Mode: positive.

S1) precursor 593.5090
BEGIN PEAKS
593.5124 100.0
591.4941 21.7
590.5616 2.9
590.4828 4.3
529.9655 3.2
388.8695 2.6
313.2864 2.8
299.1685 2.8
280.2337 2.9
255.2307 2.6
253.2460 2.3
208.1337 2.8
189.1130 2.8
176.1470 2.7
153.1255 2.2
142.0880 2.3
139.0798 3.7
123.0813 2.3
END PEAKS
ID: Ion formula probably C35H70NaO5+. Another ion of the same compound would help confirm this. Eluted at 693 s.

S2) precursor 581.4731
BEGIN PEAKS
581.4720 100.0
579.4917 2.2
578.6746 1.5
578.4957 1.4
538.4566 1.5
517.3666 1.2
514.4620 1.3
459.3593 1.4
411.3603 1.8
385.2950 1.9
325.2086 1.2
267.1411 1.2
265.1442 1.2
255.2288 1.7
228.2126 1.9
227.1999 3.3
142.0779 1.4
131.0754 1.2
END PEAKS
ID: Ion formula probably C33H66NaO6+. Another ion of the same compound would help confirm this. Eluted at 692 s.

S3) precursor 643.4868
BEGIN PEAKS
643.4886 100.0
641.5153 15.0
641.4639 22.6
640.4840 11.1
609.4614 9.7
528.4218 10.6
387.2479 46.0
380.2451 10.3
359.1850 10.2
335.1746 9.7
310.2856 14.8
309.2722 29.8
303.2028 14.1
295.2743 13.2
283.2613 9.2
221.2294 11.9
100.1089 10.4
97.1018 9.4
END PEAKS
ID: Ion formula probably C38H68NaO6+. This scan alone may not settle the call. Eluted at 678 s.

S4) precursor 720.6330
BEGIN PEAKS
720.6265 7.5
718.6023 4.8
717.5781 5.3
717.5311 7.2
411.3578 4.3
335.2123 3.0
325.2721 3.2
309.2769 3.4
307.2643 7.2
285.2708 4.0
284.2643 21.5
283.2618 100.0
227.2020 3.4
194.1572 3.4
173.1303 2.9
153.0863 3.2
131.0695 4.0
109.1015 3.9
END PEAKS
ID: [M+NH4]+ of C41H82O8; a weak lead is CCCCCCCCCCCCCCCC(=O)OCCOCCOCCOCCOCCOCCOCCCCCCCCCCCCC or something close to it. Eluted at 684 s.
Peaks: 283.2618 C18H35O2+ | 720.6265 precursor
Possible structures for C41H82O8 [M+NH4]+ (probability): 0.59 CCCCCCCCCCCCCCCC(=O)OCCOCCOCCOCCOCCOCCOCCCCCCCCCCCCC | 0.41 none of these

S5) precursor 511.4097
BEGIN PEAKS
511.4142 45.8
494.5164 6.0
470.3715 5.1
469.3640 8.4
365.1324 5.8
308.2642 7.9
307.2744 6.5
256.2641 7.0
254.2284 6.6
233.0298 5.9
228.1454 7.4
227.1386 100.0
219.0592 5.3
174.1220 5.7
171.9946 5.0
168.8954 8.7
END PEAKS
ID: Formula candidates: C29H55N2O5+ (51% of fragment height). Eluted at 702 s.

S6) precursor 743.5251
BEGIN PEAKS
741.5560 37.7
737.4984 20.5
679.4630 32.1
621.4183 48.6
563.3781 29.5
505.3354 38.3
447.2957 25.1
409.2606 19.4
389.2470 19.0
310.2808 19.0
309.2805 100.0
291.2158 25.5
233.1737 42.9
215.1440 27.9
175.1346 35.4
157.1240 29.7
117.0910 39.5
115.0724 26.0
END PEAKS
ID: Small ions: 117.0910 C6H13O2+. Eluted at 679 s.

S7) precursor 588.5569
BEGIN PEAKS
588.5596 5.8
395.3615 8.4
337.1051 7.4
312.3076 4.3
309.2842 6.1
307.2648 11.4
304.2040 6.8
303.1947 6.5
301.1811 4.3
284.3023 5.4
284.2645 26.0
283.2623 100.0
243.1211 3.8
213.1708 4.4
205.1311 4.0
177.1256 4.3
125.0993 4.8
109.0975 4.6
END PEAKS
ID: C35H74NO5+; most likely C35H70O5 as [M+NH4]+. No structure assigned. This scan alone may not settle the call. Eluted at 688 s.
Peaks: 283.2623 C18H35O2+ | 588.5596 precursor
Possible structures for C35H70O5 [M+NH4]+ (probability): 0.37 2-[2-(2-tridecoxyethoxy)ethoxy]ethyl hexadecanoate, CCCCCCCCCCCCCCCC(=O)OCCOCCOCCOCCCCCCCCCCCCC | 0.63 none of these

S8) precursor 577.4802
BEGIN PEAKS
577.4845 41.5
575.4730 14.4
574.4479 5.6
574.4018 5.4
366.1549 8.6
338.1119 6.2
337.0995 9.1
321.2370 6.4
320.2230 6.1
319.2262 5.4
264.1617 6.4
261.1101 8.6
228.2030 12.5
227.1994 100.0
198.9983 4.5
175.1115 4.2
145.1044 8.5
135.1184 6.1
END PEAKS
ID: Formula candidates: C36H65O5+ (33% of fragment height). Eluted at 685 s.

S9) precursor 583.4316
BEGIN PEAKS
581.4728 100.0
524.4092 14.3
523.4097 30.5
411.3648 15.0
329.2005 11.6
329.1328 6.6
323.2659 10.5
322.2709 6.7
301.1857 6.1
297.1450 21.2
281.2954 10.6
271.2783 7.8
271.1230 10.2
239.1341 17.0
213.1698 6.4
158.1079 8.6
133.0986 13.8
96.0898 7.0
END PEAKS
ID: Ion formula probably C35H60NaO5+. Another ion of the same compound would help confirm this. Eluted at 682 s.

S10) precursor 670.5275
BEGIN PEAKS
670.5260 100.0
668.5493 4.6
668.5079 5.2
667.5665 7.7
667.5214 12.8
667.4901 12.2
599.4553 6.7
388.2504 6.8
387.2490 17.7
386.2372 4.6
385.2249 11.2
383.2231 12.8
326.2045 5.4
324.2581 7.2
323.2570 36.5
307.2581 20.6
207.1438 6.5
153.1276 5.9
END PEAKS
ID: Small ions: 153.1276 C10H17O+. Eluted at 678 s.

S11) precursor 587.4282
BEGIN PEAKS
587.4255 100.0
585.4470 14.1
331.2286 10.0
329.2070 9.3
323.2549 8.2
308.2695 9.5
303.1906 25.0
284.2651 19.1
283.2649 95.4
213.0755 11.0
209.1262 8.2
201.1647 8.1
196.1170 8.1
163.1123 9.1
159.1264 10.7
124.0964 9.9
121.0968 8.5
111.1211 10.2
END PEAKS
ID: Small ions: 121.0968 C4H13N2O2+. Eluted at 679 s.

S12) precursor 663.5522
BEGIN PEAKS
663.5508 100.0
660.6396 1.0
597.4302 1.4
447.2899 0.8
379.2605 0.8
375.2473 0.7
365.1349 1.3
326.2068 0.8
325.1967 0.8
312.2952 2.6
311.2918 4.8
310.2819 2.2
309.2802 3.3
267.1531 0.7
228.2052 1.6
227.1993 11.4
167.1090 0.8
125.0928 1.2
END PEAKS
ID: Ion formula probably C41H75O6+. This scan alone may not settle the call. Eluted at 697 s.

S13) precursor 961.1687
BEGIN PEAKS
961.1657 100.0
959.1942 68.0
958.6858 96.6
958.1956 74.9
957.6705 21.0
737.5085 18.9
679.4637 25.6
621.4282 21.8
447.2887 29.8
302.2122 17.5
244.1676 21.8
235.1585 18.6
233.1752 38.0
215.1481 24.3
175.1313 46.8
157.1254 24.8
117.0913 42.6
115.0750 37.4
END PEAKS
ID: Small ions: 117.0913 C6H13O2+, 115.0750 C6H11O2+. Eluted at 687 s.

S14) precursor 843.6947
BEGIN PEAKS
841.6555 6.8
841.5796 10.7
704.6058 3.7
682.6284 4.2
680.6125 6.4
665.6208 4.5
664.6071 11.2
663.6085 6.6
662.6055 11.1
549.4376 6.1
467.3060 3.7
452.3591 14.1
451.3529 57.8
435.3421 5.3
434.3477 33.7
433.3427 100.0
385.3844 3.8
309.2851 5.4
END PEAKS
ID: Ion formula probably C58H92NaO2+. Eluted at 706 s.
Peaks: 433.3427 C29H46NaO+ | 451.3529 C29H48NaO2+ | 663.6085 C46H79O2+

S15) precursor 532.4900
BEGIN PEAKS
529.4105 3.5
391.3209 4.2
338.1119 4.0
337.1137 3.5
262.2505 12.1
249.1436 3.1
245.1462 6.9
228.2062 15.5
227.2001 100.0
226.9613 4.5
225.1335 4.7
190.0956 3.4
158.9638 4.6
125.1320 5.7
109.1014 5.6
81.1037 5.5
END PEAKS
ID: C31H66NO5+; most likely C31H62O5 as [M+NH4]+. No structure assigned. Likely class: Fatty Acyls. This scan alone may not settle the call. Eluted at 699 s.
Peaks: 109.1014 C8H13+ | 125.1320 C9H17+ | 227.2001 C14H27O2+
Possible structures for C31H62O5 [M+NH4]+ (probability): 0.28 2-[2-(2-tridecoxyethoxy)ethoxy]ethyl dodecanoate, CCCCCCCCCCCCCOCCOCCOCCOC(=O)CCCCCCCCCCC | 0.72 none of these

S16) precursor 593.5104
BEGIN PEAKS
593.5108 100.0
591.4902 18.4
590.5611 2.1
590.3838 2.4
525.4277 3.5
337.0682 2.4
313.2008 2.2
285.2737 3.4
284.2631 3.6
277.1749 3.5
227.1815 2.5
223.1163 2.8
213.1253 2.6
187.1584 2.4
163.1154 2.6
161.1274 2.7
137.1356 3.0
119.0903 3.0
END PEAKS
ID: Ion formula probably C35H70NaO5+. Another ion of the same compound would help confirm this. Eluted at 694 s.

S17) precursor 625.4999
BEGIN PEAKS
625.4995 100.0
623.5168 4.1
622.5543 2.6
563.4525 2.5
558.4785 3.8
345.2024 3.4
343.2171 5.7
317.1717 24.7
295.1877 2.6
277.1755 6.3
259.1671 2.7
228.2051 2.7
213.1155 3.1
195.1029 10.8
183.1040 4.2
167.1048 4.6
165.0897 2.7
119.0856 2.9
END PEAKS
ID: Ion formula probably C35H70NaO7+. Another ion of the same compound would help confirm this. Eluted at 699 s.

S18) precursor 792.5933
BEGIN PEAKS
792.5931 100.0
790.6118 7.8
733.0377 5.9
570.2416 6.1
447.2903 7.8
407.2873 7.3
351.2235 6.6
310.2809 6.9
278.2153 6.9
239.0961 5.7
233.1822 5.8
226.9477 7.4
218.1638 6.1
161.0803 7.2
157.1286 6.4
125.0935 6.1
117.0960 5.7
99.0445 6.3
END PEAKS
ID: Composition C44H83NNaO9+; not identified further. Another ion of the same compound would help confirm this. Eluted at 708 s.

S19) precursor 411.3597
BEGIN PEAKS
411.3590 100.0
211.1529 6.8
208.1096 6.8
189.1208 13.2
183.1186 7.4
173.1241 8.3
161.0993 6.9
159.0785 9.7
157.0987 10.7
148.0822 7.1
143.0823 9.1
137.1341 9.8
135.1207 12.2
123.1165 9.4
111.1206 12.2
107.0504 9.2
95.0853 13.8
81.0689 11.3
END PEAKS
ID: Composition C29H47O+; not identified further. This scan alone may not settle the call. Eluted at 703 s.

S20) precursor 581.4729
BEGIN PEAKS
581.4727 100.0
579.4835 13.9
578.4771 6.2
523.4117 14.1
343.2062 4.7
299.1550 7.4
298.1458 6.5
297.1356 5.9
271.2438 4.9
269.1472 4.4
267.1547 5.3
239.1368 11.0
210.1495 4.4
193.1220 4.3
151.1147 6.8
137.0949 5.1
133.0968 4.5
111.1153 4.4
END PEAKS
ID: Ion formula probably C33H66NaO6+. Another ion of the same compound would help confirm this. Eluted at 684 s.

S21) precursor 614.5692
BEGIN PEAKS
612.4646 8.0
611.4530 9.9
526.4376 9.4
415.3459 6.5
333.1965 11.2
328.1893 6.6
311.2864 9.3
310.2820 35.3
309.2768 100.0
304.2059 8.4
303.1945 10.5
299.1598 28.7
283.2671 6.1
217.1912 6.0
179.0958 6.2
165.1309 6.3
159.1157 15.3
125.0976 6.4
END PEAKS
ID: Ion formula probably C37H76NO5+. Eluted at 695 s.
Peaks: 159.1157 C12H15+ | 309.2768 C20H37O2+

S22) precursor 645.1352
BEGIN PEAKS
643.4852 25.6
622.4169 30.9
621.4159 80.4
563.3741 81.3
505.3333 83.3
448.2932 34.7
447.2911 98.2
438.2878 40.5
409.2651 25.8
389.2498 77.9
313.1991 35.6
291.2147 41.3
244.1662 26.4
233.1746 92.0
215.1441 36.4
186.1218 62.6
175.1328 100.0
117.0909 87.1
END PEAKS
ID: Small ions: 117.0909 C6H13O2+. Eluted at 698 s.

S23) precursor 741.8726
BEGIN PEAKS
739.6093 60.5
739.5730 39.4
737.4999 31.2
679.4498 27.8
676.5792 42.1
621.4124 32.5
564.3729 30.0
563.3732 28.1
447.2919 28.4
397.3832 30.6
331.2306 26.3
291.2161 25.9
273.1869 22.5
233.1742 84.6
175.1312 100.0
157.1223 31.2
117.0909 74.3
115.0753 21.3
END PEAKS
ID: Small ions: 157.1223 C9H17O2+, 117.0909 C6H13O2+, 115.0753 C6H11O2+. Eluted at 694 s.

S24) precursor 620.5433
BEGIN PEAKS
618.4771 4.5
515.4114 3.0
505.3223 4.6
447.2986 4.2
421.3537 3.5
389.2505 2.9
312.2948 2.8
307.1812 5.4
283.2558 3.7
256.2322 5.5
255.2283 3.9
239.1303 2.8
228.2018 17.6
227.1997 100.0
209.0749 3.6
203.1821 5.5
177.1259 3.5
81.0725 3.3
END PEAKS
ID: [M+NH4]+ of C35H70O7; a weak lead is CCCCCCCCCCCCCOCCOCCOCCOCCOCCOC(=O)CCCCCCCCCCC or something close to it. This scan alone may not settle the call. Eluted at 682 s.
Peaks: 227.1997 C14H27O2+
Possible structures for C35H70O7 [M+NH4]+ (probability): 0.54 CCCCCCCCCCCCCOCCOCCOCCOCCOCCOC(=O)CCCCCCCCCCC | 0.46 none of these

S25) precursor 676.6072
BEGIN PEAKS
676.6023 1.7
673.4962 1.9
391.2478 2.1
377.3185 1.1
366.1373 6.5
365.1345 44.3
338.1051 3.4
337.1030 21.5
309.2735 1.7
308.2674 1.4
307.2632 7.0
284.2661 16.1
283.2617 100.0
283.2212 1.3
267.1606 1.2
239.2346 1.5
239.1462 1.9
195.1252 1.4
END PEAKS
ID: [M+NH4]+ of C39H78O7; probably CCCCCCCCCCCCCCCC(=O)OCCOCCOCCOCCOCCOCCCCCCCCCCCCC or a near isomer. Eluted at 679 s.
Peaks: 283.2617 C18H35O2+ | 307.2632 C20H35O2+ | 676.6023 precursor
Possible structures for C39H78O7 [M+NH4]+ (probability): 0.73 CCCCCCCCCCCCCCCC(=O)OCCOCCOCCOCCOCCOCCCCCCCCCCCCC | 0.27 none of these

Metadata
Sample origin: Homo sapiens
MS platform: maXis
Study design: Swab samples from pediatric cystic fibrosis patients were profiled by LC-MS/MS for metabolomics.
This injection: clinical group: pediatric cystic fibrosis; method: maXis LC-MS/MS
Dataset: Pediatric CF samples
Tags: Cystic fibrosis, pediatric
Repository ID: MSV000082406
